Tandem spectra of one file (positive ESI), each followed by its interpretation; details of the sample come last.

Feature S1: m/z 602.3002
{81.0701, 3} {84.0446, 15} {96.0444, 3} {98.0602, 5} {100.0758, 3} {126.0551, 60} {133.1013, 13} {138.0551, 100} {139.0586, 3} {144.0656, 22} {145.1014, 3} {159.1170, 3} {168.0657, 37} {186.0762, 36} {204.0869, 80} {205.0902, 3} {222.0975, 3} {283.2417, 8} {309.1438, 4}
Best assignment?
Ion formula probably C29H48NO10S+. (p = 0.61). Elutes at 3.0 min.
Peak formulas, by exact mass: 283.2417 C21H31+; 204.0869 C8H14NO5+; 186.0762 C8H12NO4+; 168.0657 C8H10NO3+; 144.0656 C6H10NO3+; 138.0551 C7H8NO2+; 133.1013 C10H13+; 126.0551 C6H8NO2+; 98.0602 C5H8NO+; 84.0446 C4H6NO+

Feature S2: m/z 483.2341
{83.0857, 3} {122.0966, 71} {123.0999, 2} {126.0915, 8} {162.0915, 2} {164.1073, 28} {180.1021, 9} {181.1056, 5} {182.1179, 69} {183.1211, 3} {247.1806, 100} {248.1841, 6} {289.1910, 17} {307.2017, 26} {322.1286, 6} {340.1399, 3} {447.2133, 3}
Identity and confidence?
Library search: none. Formula: undetermined. Losses from the precursor: C6H8O6 to 307.2017. Small ions: 122.0966 C8H12N+. Elutes at 3.1 min.

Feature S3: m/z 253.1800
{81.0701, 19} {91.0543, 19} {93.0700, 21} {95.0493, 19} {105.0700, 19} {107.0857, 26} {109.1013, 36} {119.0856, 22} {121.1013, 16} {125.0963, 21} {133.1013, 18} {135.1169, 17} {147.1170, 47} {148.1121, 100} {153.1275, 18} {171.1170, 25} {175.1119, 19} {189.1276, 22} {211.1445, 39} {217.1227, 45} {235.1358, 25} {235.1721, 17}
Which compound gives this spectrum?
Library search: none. Formula: undetermined. Small ions: 147.1170 C11H15+, 135.1169 C10H15+, 133.1013 C10H13+, 121.1013 C9H13+, 119.0856 C9H11+, 109.1013 C8H13+, 107.0857 C8H11+, 105.0700 C8H9+, 93.0700 C7H9+, 91.0543 C7H7+, 81.0701 C6H9+. Commonly read as 91.0543 (benzyl or tropylium), though other structures fit. Elutes at 3.0 min.

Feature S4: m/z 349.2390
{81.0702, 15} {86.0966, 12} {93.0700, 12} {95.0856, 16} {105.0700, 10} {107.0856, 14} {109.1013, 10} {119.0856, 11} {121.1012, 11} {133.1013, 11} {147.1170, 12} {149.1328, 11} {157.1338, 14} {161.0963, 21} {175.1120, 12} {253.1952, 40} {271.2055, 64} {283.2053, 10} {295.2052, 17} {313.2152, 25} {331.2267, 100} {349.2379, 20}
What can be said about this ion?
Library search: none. Formula: undetermined. Small ions: 149.1328 C11H17+, 147.1170 C11H15+, 133.1013 C10H13+, 121.1012 C9H13+, 119.0856 C9H11+, 109.1013 C8H13+, 107.0856 C8H11+, 105.0700 C8H9+, 95.0856 C7H11+, 93.0700 C7H9+, 86.0966 C5H12N+, 81.0702 C6H9+. Elutes at 3.0 min.

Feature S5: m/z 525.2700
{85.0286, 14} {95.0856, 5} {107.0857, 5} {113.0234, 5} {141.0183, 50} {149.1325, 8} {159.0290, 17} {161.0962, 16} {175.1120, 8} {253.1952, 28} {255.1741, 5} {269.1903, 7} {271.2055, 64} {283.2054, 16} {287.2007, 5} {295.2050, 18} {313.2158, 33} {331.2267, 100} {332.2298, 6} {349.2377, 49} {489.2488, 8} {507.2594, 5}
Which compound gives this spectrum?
Ion formula probably C27H41O10+. (p = 0.81). Elutes at 3.1 min.
Peak formulas, by exact mass: 507.2594 C27H39O9+ loss of H2O; 489.2488 C27H37O8+ loss of 2 H2O; 349.2377 C21H33O4+; 331.2267 C21H31O3+; 313.2158 C21H29O2+; 295.2050 C21H27O+; 287.2007 C19H27O2+; 283.2054 C20H27O+; 271.2055 C19H27O+; 269.1903 C19H25O+; 255.1741 C18H23O+; 253.1952 C19H25+; 175.1120 C12H15O+; 161.0962 C11H13O+; 159.0290 C6H7O5+; 149.1325 C11H17+; 141.0183 C6H5O4+; 113.0234 C5H5O3+; 107.0857 C8H11+; 95.0856 C7H11+; 85.0286 C4H5O2+

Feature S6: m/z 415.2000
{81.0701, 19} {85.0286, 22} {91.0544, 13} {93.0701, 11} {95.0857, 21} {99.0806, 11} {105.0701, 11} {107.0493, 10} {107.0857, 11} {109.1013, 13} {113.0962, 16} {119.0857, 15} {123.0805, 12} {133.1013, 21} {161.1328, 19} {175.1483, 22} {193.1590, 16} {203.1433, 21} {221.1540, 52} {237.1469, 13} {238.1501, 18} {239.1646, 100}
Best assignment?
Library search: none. Formula: undetermined. Small ions: 161.1328 C12H17+, 133.1013 C10H13+, 119.0857 C9H11+, 109.1013 C8H13+, 107.0857 C8H11+, 105.0701 C8H9+, 95.0857 C7H11+, 93.0701 C7H9+, 91.0544 C7H7+, 85.0286 C4H5O2+, 81.0701 C6H9+. Elutes at 3.1 min.

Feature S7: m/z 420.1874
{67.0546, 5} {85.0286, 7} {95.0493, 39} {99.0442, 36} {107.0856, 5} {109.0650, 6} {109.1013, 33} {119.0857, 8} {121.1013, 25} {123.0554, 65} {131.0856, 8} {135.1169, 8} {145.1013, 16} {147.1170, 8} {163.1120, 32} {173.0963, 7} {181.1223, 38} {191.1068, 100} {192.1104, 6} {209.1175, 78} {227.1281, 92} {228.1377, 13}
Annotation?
Ion formula probably C18H30NO10+. This scan alone may not settle the call. (p = 0.74). Elutes at 2.9 min.
Peak formulas, by exact mass: 228.1377 C15H18NO+; 227.1281 C12H19O4+; 209.1175 C12H17O3+; 191.1068 C12H15O2+; 181.1223 C11H17O2+; 173.0963 C12H13O+; 163.1120 C11H15O+; 147.1170 C11H15+; 145.1013 C11H13+; 135.1169 C10H15+; 131.0856 C10H11+; 121.1013 C9H13+; 119.0857 C9H11+; 109.1013 C8H13+; 109.0650 C7H9O+; 107.0856 C8H11+; 99.0442 C5H7O2+; 95.0493 C6H7O+; 85.0286 C4H5O2+; 67.0546 C5H7+

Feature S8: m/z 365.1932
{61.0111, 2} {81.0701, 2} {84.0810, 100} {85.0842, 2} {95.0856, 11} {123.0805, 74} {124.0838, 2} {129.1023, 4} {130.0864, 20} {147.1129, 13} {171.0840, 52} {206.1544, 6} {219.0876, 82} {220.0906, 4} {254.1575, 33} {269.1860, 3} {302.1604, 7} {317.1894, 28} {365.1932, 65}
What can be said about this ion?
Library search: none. Tentative formulas, best first: C16H33N2O3S2+, score 0.78; C16H25N6O4+, score 0.12. Top candidate: [M+H]+ of C16H32N2O3S2. If C16H33N2O3S2+: main product ions: 317.1894 C15H29N2O3S+, 302.1604 C15H28NOS2+, 254.1575 C14H24NOS+, 219.0876 C10H19OS2+, 206.1544 C13H20NO+, 171.0840 C9H15OS+, 147.1129 C6H15N2O2+, 130.0864 C6H12NO2+, 123.0805 C8H11O+, 95.0856 C7H11+, 84.0810 C5H10N+. Losses from the precursor: CH4S to 317.1894. Elutes at 3.0 min.

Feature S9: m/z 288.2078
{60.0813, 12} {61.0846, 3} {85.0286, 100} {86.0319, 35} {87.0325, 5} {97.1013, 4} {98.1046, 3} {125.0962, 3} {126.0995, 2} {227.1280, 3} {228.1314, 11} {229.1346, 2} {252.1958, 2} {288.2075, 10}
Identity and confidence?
Ion formula probably C15H28NO4+. What was isolated is the M+2 isotope of that ion. (p = 0.72). Elutes at 3.0 min.

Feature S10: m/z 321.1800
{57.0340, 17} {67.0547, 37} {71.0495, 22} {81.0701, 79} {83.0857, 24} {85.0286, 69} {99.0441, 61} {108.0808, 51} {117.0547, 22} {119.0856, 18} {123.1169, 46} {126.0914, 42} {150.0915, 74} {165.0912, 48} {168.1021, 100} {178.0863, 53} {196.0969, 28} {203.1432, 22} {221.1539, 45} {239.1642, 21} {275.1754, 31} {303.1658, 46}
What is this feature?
Likely formula C17H24N2O4 ([M+H]+, ion C17H25N2O4+). This scan alone may not settle the call. (p = 0.77). Elutes at 3.1 min.
Peak formulas, by exact mass: 275.1754 C16H23N2O2+ loss of CH2O2; 239.1642 C14H23O3+ loss of C3H2N2O; 221.1539 C14H21O2+; 203.1432 C14H19O+; 196.0969 C10H14NO3+; 178.0863 C10H12NO2+; 168.1021 C9H14NO2+; 165.0912 C10H13O2+; 150.0915 C9H12NO+; 126.0914 C7H12NO+; 123.1169 C9H15+; 119.0856 C9H11+; 117.0547 C5H9O3+; 108.0808 C7H10N+; 99.0441 C5H7O2+; 85.0286 C4H5O2+; 83.0857 C6H11+; 81.0701 C6H9+; 71.0495 C4H7O+; 67.0547 C5H7+; 57.0340 C3H5O+

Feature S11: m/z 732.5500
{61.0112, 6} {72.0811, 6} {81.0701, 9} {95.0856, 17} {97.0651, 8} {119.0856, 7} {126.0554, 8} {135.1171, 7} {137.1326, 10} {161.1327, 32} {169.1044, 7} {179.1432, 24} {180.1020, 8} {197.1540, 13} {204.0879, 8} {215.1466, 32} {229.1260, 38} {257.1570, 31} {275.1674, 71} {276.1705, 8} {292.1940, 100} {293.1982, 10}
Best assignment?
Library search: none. Formula: undetermined. Small ions: 161.1327 C12H17+, 137.1326 C10H17+, 135.1171 C10H15+, 126.0554 C6H8NO2+, 119.0856 C9H11+, 97.0651 C6H9O+, 95.0856 C7H11+, 81.0701 C6H9+, 72.0811 C4H10N+. Elutes at 2.9 min.

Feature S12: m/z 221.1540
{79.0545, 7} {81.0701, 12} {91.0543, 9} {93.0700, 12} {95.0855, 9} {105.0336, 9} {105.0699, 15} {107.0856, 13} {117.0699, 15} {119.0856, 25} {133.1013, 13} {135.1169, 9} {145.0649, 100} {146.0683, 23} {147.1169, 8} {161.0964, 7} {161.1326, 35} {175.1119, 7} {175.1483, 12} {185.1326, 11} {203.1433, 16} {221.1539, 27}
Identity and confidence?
The ion is C14H21O2+. (p = 1.00). Elutes at 3.1 min.
Peak formulas, by exact mass: 221.1539 C14H21O2+ (precursor); 203.1433 C14H19O+ loss of H2O; 185.1326 C14H17+ loss of 2 H2O; 175.1483 C13H19+ loss of CH2O2; 175.1119 C12H15O+ loss of C2H6O; 161.1326 C12H17+ loss of C2H4O2; 161.0964 C11H13O+ loss of C3H8O; 147.1169 C11H15+ loss of C3H6O2; 135.1169 C10H15+ loss of C4H6O2; 133.1013 C10H13+ loss of C4H8O2; 119.0856 C9H11+; 117.0699 C9H9+; 107.0856 C8H11+; 105.0699 C8H9+; 105.0336 C7H5O+; 95.0855 C7H11+; 93.0700 C7H9+; 91.0543 C7H7+; 81.0701 C6H9+; 79.0545 C6H7+

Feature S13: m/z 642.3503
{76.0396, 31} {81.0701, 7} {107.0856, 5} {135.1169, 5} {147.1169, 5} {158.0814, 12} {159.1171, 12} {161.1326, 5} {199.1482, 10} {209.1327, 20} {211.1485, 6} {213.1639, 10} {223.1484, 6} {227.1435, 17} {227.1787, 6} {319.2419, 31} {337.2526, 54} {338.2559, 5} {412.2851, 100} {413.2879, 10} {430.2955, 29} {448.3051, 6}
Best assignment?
Tentatively CC(CCC(=O)NCC(=O)O)C1CCC2C3C(O)CC4CC(OC5OC(C(=O)O)C(O)C(O)C5O)CCC4(C)C3CC(O)C12C or a related isomer (C32H51NO12, [M+H]+). (p = 0.52). Elutes at 3.0 min.
Ranked candidates for C32H51NO12 [M+H]+: CC(CCC(=O)NCC(=O)O)C1CCC2C3C(O)CC4CC(OC5OC(C(=O)O)C(O)C(O)C5O)CCC4(C)C3CC(O)C12C, p=13%; CC(CCC(=O)NCC(=O)O)C1CCC2C3CCC4CC(OC5OC(C(=O)O)C(O)C(O)C5O)CC(O)C4(C)C3CC(O)C12C, p=4%; CC(CCC(=O)NCC(=O)O)C1CCC2C3C(O)CC4CC(O)CCC4(C)C3CC(OC3OC(C(=O)O)C(O)C(O)C3O)C12C (in silico), p=3%; none of these, p=80%
Peak formulas, by exact mass: 448.3051 C26H42NO5+; 430.2955 C26H40NO4+; 412.2851 C26H38NO3+; 337.2526 C24H33O+; 319.2419 C24H31+; 227.1787 C17H23+; 227.1435 C16H19O+; 223.1484 C17H19+; 213.1639 C16H21+; 211.1485 C16H19+; 209.1327 C16H17+; 199.1482 C15H19+; 161.1326 C12H17+; 159.1171 C12H15+; 158.0814 C7H12NO3+; 147.1169 C11H15+; 135.1169 C10H15+; 107.0856 C8H11+; 81.0701 C6H9+; 76.0396 C2H6NO2+

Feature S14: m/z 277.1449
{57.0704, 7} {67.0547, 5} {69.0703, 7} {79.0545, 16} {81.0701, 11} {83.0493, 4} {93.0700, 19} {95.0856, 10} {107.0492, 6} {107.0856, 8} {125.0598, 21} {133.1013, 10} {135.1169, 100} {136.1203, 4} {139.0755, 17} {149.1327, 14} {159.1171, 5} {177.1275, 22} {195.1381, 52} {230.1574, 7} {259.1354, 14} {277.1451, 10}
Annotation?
Ion formula probably C16H21O4+. (p = 0.79). Elutes at 3.1 min.
Peak formulas, by exact mass: 277.1451 C16H21O4+ (precursor); 195.1381 C12H19O2+ loss of C4H2O2; 177.1275 C12H17O+; 159.1171 C12H15+; 149.1327 C11H17+; 139.0755 C8H11O2+; 135.1169 C10H15+; 133.1013 C10H13+; 125.0598 C7H9O2+; 107.0856 C8H11+; 107.0492 C7H7O+; 95.0856 C7H11+; 93.0700 C7H9+; 83.0493 C5H7O+; 81.0701 C6H9+; 79.0545 C6H7+; 69.0703 C5H9+; 67.0547 C5H7+; 57.0704 C4H9+

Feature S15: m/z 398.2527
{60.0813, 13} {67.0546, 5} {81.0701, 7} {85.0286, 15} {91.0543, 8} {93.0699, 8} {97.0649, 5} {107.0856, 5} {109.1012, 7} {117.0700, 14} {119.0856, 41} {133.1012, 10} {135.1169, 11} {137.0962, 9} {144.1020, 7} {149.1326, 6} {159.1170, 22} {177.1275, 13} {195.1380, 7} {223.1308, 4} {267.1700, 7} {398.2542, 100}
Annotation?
Likely formula C21H35NO6 ([M+H]+, ion C21H36NO6+). (p = 0.76). Elutes at 2.9 min.
Peak formulas, by exact mass: 398.2542 C21H36NO6+ (precursor); 195.1380 C12H19O2+; 177.1275 C12H17O+; 159.1170 C12H15+; 149.1326 C11H17+; 144.1020 C7H14NO2+; 137.0962 C9H13O+; 135.1169 C10H15+; 133.1012 C10H13+; 119.0856 C9H11+; 117.0700 C9H9+; 109.1012 C8H13+; 107.0856 C8H11+; 97.0649 C6H9O+; 93.0699 C7H9+; 91.0543 C7H7+; 85.0286 C4H5O2+; 81.0701 C6H9+; 67.0546 C5H7+; 60.0813 C3H10N+

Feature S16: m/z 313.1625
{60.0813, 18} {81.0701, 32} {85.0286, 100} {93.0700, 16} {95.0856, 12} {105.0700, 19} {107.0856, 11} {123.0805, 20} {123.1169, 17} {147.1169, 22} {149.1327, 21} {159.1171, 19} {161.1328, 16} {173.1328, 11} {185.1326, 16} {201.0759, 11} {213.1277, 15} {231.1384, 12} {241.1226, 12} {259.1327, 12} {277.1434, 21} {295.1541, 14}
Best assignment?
Likely formula C16H24O6 ([M+H]+, ion C16H25O6+). (p = 0.76). Elutes at 2.9 min.
Peak formulas, by exact mass: 295.1541 C16H23O5+ loss of H2O; 277.1434 C16H21O4+ loss of 2 H2O; 259.1327 C16H19O3+ loss of 3 H2O; 241.1226 C16H17O2+ loss of H8O4; 231.1384 C15H19O2+ loss of CH6O4; 213.1277 C15H17O+; 201.0759 C9H13O5+; 185.1326 C14H17+; 173.1328 C13H17+; 161.1328 C12H17+; 159.1171 C12H15+; 149.1327 C11H17+; 147.1169 C11H15+; 123.1169 C9H15+; 123.0805 C8H11O+; 107.0856 C8H11+; 105.0700 C8H9+; 95.0856 C7H11+; 93.0700 C7H9+; 85.0286 C4H5O2+; 81.0701 C6H9+

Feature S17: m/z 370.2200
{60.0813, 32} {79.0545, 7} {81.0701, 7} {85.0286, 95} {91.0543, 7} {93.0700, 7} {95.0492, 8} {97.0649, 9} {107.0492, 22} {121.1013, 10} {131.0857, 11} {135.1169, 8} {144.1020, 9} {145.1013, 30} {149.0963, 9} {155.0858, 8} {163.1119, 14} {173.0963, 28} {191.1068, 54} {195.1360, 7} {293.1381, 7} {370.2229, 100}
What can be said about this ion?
A weak lead: CAR 12:3;O2, C19H31NO6, [M+H]+. (p = 0.51). Elutes at 2.9 min.
Peak formulas, by exact mass: 370.2229 C19H32NO6+ (precursor); 293.1381 C16H21O5+ loss of C3H11NO; 191.1068 C12H15O2+; 173.0963 C12H13O+; 163.1119 C11H15O+; 155.0858 C12H11+; 149.0963 C10H13O+; 145.1013 C11H13+; 144.1020 C7H14NO2+; 135.1169 C10H15+; 131.0857 C10H11+; 121.1013 C9H13+; 107.0492 C7H7O+; 97.0649 C6H9O+; 95.0492 C6H7O+; 93.0700 C7H9+; 91.0543 C7H7+; 85.0286 C4H5O2+; 81.0701 C6H9+; 79.0545 C6H7+; 60.0813 C3H10N+

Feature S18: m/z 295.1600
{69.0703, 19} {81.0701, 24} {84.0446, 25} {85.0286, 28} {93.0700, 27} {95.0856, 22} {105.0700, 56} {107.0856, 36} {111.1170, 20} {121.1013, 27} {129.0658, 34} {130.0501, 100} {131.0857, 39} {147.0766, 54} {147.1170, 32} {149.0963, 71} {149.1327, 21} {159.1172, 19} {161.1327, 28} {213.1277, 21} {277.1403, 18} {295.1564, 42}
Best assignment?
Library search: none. Formula: undetermined. Small ions: 147.0766 C5H11N2O3+, 130.0501 C5H8NO3+, 129.0658 C5H9N2O2+, 95.0856 C7H11+, 93.0700 C7H9+, 85.0286 C4H5O2+, 84.0446 C4H6NO+, 81.0701 C6H9+, 69.0703 C5H9+. Commonly read as 84.0446 (glutamate or glutamine fragment), though other structures fit. Elutes at 2.9 min.

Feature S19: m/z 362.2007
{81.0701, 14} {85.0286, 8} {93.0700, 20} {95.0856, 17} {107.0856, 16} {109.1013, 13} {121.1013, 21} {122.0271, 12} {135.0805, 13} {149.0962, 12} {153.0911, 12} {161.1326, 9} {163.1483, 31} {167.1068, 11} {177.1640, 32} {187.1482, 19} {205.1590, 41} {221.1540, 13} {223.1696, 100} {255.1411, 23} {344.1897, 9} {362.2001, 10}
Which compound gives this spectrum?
Likely formula C17H31NO5S ([M+H]+, ion C17H32NO5S+). (p = 0.90). Elutes at 3.0 min.
Peak formulas, by exact mass: 362.2001 C17H32NO5S+ (precursor); 344.1897 C17H30NO4S+ loss of H2O; 255.1411 C14H23O2S+; 223.1696 C14H23O2+; 221.1540 C14H21O2+; 205.1590 C14H21O+; 187.1482 C14H19+; 177.1640 C13H21+; 167.1068 C10H15O2+; 163.1483 C12H19+; 161.1326 C12H17+; 153.0911 C9H13O2+; 149.0962 C10H13O+; 135.0805 C9H11O+; 122.0271 C3H8NO2S+; 121.1013 C9H13+; 109.1013 C8H13+; 107.0856 C8H11+; 95.0856 C7H11+; 93.0700 C7H9+; 85.0286 C4H5O2+; 81.0701 C6H9+

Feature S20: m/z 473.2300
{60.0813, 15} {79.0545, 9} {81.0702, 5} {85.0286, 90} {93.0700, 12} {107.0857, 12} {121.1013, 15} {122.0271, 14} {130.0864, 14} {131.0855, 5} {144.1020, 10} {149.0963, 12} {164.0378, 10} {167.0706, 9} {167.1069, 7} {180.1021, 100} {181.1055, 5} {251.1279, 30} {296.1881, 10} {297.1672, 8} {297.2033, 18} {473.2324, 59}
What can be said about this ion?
Ion formula probably C22H37N2O7S+. (p = 0.78). Elutes at 3.0 min.
Ranked candidates for C22H36N2O7S [M+H]+: CCC=CCC=CC(CC(=O)OC(CC(=O)[O-])C[N+](C)(C)C)SCC(NC(C)=O)C(=O)O (in silico), p=13%; none of these, p=87%
Peak formulas, by exact mass: 473.2324 C22H37N2O7S+ (precursor); 297.2033 C12H29N2O6+; 296.1881 C13H30NO4S+; 251.1279 C14H19O4+; 180.1021 C10H14NO2+; 167.1069 C10H15O2+; 167.0706 C9H11O3+; 164.0378 C5H10NO3S+; 149.0963 C10H13O+; 144.1020 C7H14NO2+; 131.0855 C10H11+; 130.0864 C6H12NO2+; 122.0271 C3H8NO2S+; 121.1013 C9H13+; 107.0857 C8H11+; 93.0700 C7H9+; 85.0286 C4H5O2+; 81.0702 C6H9+; 79.0545 C6H7+; 60.0813 C3H10N+

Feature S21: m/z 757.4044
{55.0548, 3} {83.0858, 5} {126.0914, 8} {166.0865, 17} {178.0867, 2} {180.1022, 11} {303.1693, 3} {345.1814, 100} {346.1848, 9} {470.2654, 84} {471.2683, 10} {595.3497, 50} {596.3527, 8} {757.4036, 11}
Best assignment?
Ion formula probably C39H57N4O11+. (p = 0.51). Elutes at 3.1 min.
Peak formulas, by exact mass: 757.4036 C39H57N4O11+ (precursor); 595.3497 C33H47N4O6+; 470.2654 C26H36N3O5+; 345.1814 C19H25N2O4+; 180.1022 C10H14NO2+; 166.0865 C9H12NO2+; 126.0914 C7H12NO+; 83.0858 C6H11+

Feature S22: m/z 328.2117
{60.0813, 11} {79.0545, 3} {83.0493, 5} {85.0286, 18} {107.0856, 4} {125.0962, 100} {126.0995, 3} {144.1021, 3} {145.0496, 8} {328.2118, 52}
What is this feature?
Ion formula probably C17H30NO5+. (p = 0.66). Elutes at 3.0 min.
Peak formulas, by exact mass: 328.2118 C17H30NO5+ (precursor); 145.0496 C6H9O4+; 125.0962 C8H13O+; 85.0286 C4H5O2+; 83.0493 C5H7O+; 60.0813 C3H10N+

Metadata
Sample origin: Homo sapiens
Instrument: Q Exactive
Method: C18 positive ESI, Q Exactive
Extract: methanol
Clinical group: healthy
Material: urine
Data set: Amerindians UrbanizationGradient
